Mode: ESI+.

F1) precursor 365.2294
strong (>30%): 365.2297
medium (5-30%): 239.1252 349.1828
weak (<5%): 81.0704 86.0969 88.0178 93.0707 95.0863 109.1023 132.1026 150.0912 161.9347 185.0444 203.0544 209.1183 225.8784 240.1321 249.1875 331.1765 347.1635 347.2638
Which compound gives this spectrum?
Low-mass fragments fit 132.1026 C6H14NO2+, 95.0863 C7H11+, 93.0707 C7H9+, 86.0969 C5H12N+, 81.0704 C6H9+. No confident formula. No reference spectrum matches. It comes off at 308 s.

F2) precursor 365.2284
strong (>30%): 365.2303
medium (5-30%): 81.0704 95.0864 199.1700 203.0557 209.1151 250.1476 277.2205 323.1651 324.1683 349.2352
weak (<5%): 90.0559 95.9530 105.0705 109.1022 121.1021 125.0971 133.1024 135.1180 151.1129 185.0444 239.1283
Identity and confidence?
Best ion formula, uncertain: C19H34NaO5+. This scan alone may not settle the call. It comes off at 302 s.

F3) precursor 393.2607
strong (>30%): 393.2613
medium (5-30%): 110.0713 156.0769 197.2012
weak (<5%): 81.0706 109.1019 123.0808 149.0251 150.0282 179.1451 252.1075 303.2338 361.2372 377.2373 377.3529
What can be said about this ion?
Best ion formula, uncertain: C23H37O5+. This scan alone may not settle the call. It comes off at 300 s.

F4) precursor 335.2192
strong (>30%): 335.2191 [C18H32NaO4+ (precursor)]
medium (5-30%): 81.0700 [C6H9+] 95.0856 [C7H11+]
weak (<5%): 83.0865 [C6H11+] 93.0706 [C7H9+] 97.1019 [C7H13+] 97.9769 105.0707 [C8H9+] 107.0864 [C8H11+] 109.1013 [C8H13+] 119.0860 [C9H11+] 121.1021 [C9H13+] 123.0817 123.1182 133.1023 135.1183 137.0970 [C9H13O+] 147.1177 [C11H15+] 149.1342 161.1340 195.0999 [C9H16NaO3+] 294.2460
What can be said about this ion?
C18H32NaO4+; most likely C18H32O4 as [M+Na]+. No structure assigned. (p = 0.87). It comes off at 297 s.

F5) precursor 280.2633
strong (>30%): 280.2631 [C18H34NO+ (precursor)]
medium (5-30%): 81.0700 [C6H9+] 83.0857 [C6H11+] 93.0707 [C7H9+] 95.0857 [C7H11+] 97.1012 [C7H13+] 107.0857 [C8H11+] 109.1013 [C8H13+] 121.1015 [C9H13+] 123.1181 133.0650 250.2537 [C17H32N+]
weak (<5%): 79.0549 [C6H7+] 82.0659 [C5H8N+] 91.0551 [C7H7+] 119.0870 133.1030 135.0822 135.1183 147.1176 [C11H15+] 149.1335 [C11H17+] 262.2573
What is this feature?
Probably FA 18:2 amide, C18H33NO, as [M+H]+. (p = 0.71). It comes off at 296 s.

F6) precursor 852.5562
strong (>30%): 575.5035 [C37H67O4+] 576.5077
medium (5-30%): 81.0701 [C6H9+] 83.0856 [C6H11+] 85.1014 [C6H13+] 93.0700 [C7H9+] 95.0856 [C7H11+] 97.1012 [C7H13+] 104.1069 109.1013 [C8H13+] 123.1170 [C9H15+] 146.9817 485.2652 544.3349 577.5106
weak (<5%): 79.0552 [C6H7+] 86.0974 239.2407
Best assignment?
C43H83NO13P+; most likely C43H79O13P as [M+NH4]+. No structure assigned. Class: Glycerophospholipids. (p = 0.87). It comes off at 309 s.

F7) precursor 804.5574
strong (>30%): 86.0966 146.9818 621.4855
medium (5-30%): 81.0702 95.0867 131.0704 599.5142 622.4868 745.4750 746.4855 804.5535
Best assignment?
Low-mass fragments fit 86.0966 C5H12N+, 81.0702 C6H9+. Often a marker: 86.0966 (leucine or isoleucine immonium); isomers are possible. No confident formula. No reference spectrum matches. It comes off at 306 s.

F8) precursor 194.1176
strong (>30%): 135.0440 [C8H7O2+] 194.1175 [C11H16NO2+ (precursor)]
medium (5-30%): 95.0492 [C6H7O+] 113.9637 131.9742 136.0475 167.0703 178.0498
weak (<5%): 107.0490 [C7H7O+] 150.0551 [C8H8NO2+]
Which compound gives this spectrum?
Best ion formula, uncertain: C11H16NO2+. (p = 0.79). It comes off at 304 s.

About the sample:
Organism or sample type: Zea mays with Bacillus subtilis
MS platform: Q-Exactive
Preparation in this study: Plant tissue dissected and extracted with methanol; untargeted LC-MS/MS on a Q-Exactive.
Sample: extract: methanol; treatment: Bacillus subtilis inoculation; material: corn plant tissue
Dataset: Corn-Bacillus Interaction V
